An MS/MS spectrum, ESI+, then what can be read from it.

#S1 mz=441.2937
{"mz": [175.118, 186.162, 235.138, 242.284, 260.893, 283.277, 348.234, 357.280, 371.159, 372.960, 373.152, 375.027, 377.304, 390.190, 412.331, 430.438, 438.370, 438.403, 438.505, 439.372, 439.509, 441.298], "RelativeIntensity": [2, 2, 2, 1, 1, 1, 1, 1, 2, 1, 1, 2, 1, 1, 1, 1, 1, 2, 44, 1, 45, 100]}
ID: Tentative composition C26H42NaO4+. A better scan would help confirm this. RT = 647 s

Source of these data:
Source: Cyanobacteria
Acquired on: maXis
Preparation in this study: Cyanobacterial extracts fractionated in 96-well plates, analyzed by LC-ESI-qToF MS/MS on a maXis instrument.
Sample: method: LC-ESI-qToF MS/MS, maXis
Data set: Cyanobacteria
